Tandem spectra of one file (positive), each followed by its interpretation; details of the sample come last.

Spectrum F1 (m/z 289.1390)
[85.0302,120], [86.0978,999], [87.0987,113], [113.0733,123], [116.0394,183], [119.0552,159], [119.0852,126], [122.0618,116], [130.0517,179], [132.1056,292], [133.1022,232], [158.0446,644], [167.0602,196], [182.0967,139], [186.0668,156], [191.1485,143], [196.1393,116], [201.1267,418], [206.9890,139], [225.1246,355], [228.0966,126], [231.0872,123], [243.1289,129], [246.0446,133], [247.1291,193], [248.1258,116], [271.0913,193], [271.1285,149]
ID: Ion formula C12H21N2O6+; adduct and structure open. RT 3.6 min.

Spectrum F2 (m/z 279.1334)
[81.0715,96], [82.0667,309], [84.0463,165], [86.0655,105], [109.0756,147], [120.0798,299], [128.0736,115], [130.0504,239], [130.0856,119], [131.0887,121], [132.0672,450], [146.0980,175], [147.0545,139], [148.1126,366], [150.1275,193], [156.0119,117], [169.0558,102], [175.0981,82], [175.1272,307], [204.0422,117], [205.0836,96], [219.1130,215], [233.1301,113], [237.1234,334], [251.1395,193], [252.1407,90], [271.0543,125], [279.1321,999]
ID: Mass differences fit CO to 251.1395, C2H2O to 237.1234, CH2O2 to 233.1301, C2H4O2 to 219.1130. Fragments with one fitting formula: 148.1126 C10H14N+, 132.0672 C5H10NO3+, 130.0504 C5H8NO3+. Formula: undetermined. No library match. RT 3.8 min.

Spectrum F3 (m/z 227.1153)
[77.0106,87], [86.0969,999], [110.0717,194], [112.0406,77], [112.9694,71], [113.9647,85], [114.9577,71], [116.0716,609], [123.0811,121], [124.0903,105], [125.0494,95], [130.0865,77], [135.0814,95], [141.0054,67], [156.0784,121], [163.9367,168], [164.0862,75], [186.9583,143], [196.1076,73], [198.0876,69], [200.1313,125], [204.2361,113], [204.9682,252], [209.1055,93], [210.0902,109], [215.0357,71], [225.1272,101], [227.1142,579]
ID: Tentatively Carnosine, NCCC(=O)NC(Cc1cnc[nH]1)C(=O)O or a related isomer (C9H14N4O3, [M+H]+). This scan alone may not settle the call. Estimated probability 0.52. RT 3.8 min.
Assigned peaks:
- 86.0969 C5H12N+ loss of C4H3N3O3
- 110.0717 C5H8N3+ loss of C4H7NO3
- 112.0406 C5H6NO2+ loss of C4H9N3O
- 116.0716 C5H10NO2+ loss of C4H5N3O
- 130.0865 C6H12NO2+ loss of C3H3N3O
- 156.0784 C6H10N3O2+ loss of C3H5NO
- 198.0876 C8H12N3O3+ loss of CH3N
- 209.1055 C9H13N4O2+ loss of H2O
- 227.1142 C9H15N4O3+ (precursor)
Candidates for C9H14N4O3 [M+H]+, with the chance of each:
- 30% Carnosine, NCCC(=O)NC(Cc1cnc[nH]1)C(=O)O
- 13% Alanylhistidine, CC(N)C(=O)NC(Cc1cnc[nH]1)C(=O)O
- 57% something else

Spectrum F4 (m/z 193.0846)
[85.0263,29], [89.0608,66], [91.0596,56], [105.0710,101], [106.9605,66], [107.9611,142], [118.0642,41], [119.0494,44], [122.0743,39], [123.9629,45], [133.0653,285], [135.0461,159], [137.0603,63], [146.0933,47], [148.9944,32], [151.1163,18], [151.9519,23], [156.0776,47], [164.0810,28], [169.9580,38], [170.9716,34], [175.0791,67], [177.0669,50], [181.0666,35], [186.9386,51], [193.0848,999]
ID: Mass differences fit C2H4O2 to 133.0653. Fragments with one fitting formula: 156.0776 C6H10N3O2+, 89.0608 C4H9O2+. Formula: undetermined. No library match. RT 3.8 min.

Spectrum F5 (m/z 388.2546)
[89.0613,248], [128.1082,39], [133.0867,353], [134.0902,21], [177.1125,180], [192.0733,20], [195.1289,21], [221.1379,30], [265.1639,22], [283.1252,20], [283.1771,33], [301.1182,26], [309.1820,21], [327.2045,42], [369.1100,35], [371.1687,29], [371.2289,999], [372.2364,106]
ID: [M+NH4]+ of C16H34O9, probably Octaethylene glycol, OCCOCCOCCOCCOCCOCCOCCOCCO. This scan alone may not settle the call. Estimated probability 0.79. RT 3.8 min.
Assigned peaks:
- 133.0867 C6H13O3+ (*CCOCCOCCO)
- 177.1125 C8H17O4+ (*CCOCCOCCOCCO)
- 327.2045 C14H31O8+ (*OCCOCCOCCOCCOCCOCCOCCO)
- 371.2289 C16H35O9+ loss of NH3
Candidates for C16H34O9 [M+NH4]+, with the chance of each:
- 79% Octaethylene glycol, OCCOCCOCCOCCOCCOCCOCCOCCO
- 21% something else

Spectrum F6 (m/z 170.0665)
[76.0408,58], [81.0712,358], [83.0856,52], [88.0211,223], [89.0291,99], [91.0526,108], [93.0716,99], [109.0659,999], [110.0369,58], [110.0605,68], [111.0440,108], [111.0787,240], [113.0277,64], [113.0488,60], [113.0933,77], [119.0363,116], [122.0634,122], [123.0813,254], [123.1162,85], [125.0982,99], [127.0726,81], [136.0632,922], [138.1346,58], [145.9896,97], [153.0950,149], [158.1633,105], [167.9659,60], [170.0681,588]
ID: Mass differences fit CH4S to 122.0634. Fragments with one fitting formula: 109.0659 C7H9O+, 81.0712 C6H9+. Formula: undetermined. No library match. RT 3.7 min.

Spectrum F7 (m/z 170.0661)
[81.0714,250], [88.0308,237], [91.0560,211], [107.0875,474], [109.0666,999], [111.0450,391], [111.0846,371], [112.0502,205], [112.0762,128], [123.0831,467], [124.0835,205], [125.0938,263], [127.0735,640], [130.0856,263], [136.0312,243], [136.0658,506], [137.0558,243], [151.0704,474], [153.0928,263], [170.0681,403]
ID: Formula: undetermined. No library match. RT 3.7 min.

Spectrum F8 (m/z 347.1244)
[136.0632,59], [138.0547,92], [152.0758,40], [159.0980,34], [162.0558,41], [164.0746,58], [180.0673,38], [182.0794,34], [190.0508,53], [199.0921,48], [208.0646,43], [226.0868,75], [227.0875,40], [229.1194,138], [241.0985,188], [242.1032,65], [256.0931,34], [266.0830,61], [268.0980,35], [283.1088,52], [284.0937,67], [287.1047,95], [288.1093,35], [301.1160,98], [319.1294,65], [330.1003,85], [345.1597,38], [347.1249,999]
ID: Ion formula probably C17H19N2O6+. Estimated probability 0.55. RT 3.7 min.
Assigned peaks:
- 136.0632 C7H8N2O+•
- 162.0558 C9H8NO2+ loss of C8H11NO4
- 180.0673 C9H10NO3+ loss of C8H9NO3
- 190.0508 C10H8NO3+ loss of C7H11NO3
- 208.0646 C13H8N2O+•
- 226.0868 C14H12NO2+ loss of C3H7NO4
- 241.0985 C14H13N2O2+ loss of C3H6O4
- 266.0830 C16H12NO3+ loss of CH7NO3
- 268.0980 C16H14NO3+ loss of CH5NO3
- 283.1088 C16H15N2O3+ loss of CH2O2 + H2O
- 284.0937 C16H14NO4+ loss of CH5NO2
- 287.1047 C15H15N2O4+ loss of C2H4O2
- 319.1294 C16H19N2O5+ loss of CO
- 330.1003 C17H16NO6+ loss of NH3
- 347.1249 C17H19N2O6+ (precursor)

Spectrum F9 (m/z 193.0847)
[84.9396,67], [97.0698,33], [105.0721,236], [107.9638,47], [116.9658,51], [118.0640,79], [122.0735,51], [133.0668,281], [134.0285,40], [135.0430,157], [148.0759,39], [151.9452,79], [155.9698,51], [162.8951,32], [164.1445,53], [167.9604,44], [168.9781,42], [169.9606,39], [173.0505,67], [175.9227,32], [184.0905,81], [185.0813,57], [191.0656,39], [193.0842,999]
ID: Ion formula probably C9H14NaO3+. Another ion of the same compound would help confirm this. RT 3.8 min.

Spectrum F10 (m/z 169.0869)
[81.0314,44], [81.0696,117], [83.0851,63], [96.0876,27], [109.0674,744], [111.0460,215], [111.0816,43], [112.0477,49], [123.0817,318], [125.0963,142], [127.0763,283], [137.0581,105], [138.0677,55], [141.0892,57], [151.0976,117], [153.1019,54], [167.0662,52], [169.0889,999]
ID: Mass differences fit C2H2O to 127.0763, CH2O2 to 123.0817, C2H4O2 to 109.0674. Fragments with one fitting formula: 127.0763 C7H11O2+, 123.0817 C8H11O+, 111.0816 C7H11O+, 81.0696 C6H9+. Formula: undetermined. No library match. RT 3.7 min.

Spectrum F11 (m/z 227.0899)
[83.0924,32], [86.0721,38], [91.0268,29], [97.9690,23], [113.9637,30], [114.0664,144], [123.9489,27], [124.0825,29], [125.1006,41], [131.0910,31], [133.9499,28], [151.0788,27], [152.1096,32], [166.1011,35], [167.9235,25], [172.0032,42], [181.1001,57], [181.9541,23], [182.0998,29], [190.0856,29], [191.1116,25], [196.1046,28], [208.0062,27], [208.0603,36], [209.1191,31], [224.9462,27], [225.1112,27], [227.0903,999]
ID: Mass differences fit C2H8NO4P to 86.0721. Fragments with one fitting formula: 114.0664 C4H8N3O+. Formula: undetermined. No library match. RT 3.6 min.

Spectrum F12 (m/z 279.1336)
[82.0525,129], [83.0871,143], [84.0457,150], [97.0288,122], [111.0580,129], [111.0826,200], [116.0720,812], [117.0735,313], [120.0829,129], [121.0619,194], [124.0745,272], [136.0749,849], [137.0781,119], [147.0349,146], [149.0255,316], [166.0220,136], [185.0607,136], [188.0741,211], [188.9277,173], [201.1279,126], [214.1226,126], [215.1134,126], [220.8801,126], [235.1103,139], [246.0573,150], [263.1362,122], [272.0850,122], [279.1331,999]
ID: Fragments with one fitting formula: 116.0720 C5H10NO2+, 84.0457 C4H6NO+. Formula: undetermined. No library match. RT 3.7 min.

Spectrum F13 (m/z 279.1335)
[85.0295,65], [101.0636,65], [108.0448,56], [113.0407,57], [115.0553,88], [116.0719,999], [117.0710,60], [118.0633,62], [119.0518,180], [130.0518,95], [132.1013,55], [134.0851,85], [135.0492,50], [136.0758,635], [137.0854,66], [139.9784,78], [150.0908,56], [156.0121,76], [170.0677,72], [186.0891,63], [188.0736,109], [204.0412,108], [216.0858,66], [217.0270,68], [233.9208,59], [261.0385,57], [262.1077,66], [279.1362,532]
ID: Tentatively tyrosyl-proline, NC(Cc1ccc(O)cc1)C(=O)N1CCCC1C(=O)O or a related isomer (C14H18N2O4, [M+H]+). Likely class: Carboxylic acids and derivatives. Estimated probability 0.58. RT 3.7 min.
Assigned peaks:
- 85.0295 C4H5O2+ loss of C10H14N2O2
- 108.0448 C6H6NO+ loss of C8H13NO3
- 115.0553 C9H7+ loss of C5H12N2O4
- 116.0719 C5H10NO2+ loss of C9H9NO2
- 117.0710 C9H9+ loss of C5H10N2O4
- 136.0758 C8H10NO+ loss of C6H9NO3
- 279.1362 C14H19N2O4+ (precursor)
Candidates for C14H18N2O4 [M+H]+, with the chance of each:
- 34% tyrosyl-proline, NC(Cc1ccc(O)cc1)C(=O)N1CCCC1C(=O)O
- 66% something else

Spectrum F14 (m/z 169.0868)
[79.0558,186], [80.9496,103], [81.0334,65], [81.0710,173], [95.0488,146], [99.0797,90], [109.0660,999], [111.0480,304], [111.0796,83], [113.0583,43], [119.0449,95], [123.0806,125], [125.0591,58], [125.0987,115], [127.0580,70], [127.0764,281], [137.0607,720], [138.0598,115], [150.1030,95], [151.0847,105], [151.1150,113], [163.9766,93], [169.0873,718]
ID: Ion formula probably C9H13O3+. This scan alone may not settle the call. Estimated probability 0.83. RT 3.7 min.
Assigned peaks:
- 81.0334 C5H5O+ loss of C4H8O2
- 81.0710 C6H9+ loss of C3H4O3
- 95.0488 C6H7O+ loss of C3H6O2
- 109.0660 C7H9O+ loss of C2H4O2
- 123.0806 C8H11O+ loss of CH2O2
- 127.0764 C7H11O2+ loss of C2H2O
- 137.0607 C8H9O2+ loss of CH4O
- 169.0873 C9H13O3+ (precursor)

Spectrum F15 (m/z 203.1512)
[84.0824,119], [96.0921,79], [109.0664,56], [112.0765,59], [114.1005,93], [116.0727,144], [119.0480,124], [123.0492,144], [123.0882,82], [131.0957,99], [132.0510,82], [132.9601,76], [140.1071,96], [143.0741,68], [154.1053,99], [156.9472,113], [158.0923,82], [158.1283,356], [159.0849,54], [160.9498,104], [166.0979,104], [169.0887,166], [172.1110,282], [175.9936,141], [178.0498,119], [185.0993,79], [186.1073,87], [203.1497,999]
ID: Mass differences fit CH5N to 172.1110. Fragments with one fitting formula: 112.0765 C6H10NO+. Formula: undetermined. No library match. RT 3.6 min.

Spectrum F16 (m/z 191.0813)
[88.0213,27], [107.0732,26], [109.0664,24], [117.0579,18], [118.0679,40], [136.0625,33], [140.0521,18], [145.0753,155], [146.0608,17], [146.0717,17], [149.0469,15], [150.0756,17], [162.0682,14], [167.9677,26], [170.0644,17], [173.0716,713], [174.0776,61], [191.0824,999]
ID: Ion formula probably C10H11N2O2+. This spectrum alone may not be enough to confirm it. Estimated probability 0.84. RT 3.7 min.
Assigned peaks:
- 173.0716 C10H9N2O+ loss of H2O
- 191.0824 C10H11N2O2+ (precursor)

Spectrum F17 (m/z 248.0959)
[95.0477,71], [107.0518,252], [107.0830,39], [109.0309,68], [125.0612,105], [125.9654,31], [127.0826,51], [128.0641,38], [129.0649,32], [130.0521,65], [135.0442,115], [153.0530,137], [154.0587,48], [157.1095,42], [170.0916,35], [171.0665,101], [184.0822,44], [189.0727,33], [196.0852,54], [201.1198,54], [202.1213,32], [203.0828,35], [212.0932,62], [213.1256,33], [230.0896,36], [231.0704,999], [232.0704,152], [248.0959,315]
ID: Ion formula C10H18NO4S+; adduct and structure open. This scan alone may not settle the call. Estimated probability 0.98. RT 3.8 min.
Assigned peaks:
- 125.0612 C7H9O2+ loss of C3H9NO2S
- 135.0442 C8H7O2+ loss of C2H11NO2S
- 171.0665 C8H11O4+ loss of C2H7NS
- 212.0932 C10H14NO4+ loss of H4S
- 231.0704 C10H15O4S+ loss of NH3
- 248.0959 C10H18NO4S+ (precursor)

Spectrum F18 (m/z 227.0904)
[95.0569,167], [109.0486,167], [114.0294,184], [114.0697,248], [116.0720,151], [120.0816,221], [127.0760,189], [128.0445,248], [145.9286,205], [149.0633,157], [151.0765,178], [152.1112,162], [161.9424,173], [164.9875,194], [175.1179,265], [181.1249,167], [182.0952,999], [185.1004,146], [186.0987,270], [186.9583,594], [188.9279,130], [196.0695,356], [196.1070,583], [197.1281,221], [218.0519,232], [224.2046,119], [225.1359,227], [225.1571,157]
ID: Fragments with one fitting formula: 120.0816 C8H10N+, 116.0720 C5H10NO2+. Formula: undetermined. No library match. RT 3.6 min.

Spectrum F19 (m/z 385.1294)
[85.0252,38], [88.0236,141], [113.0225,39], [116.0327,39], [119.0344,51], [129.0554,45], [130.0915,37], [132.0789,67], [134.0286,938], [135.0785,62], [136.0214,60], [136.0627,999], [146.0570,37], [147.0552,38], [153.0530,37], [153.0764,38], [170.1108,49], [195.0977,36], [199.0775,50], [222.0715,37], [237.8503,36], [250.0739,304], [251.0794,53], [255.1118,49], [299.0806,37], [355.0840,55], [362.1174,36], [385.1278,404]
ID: [M+H]+ of C14H20N6O5S, probably S-adenosylhomocysteine, Nc1ncnc2c1ncn2C1OC(CSCCC(N)C(=O)O)C(O)C1O. Estimated probability 0.86. RT 3.7 min.
Assigned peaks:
- 119.0344 C4H7O4+
- 129.0554 C6H9O3+
- 134.0286 C4H8NO2S+ (*SCCC(N)C(=O)O)
- 136.0627 C5H6N5+ protonated adenine
- 355.0840 C12H15N6O5S+ loss of C2H6
- 385.1278 C14H21N6O5S+ (precursor)
Candidates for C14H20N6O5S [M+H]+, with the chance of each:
- 86% S-adenosylhomocysteine, Nc1ncnc2c1ncn2C1OC(CSCCC(N)C(=O)O)C(O)C1O
- 14% something else

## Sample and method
Source: Mus musculus
Instrument: maXis 4G
Preparation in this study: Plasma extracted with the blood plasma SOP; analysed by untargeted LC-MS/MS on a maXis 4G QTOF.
This injection: group: germ-free mouse
Data set: Nobel twin study blood plasma
Tags: blood, serum, twins, NAFLD, Cirrhosis
Repository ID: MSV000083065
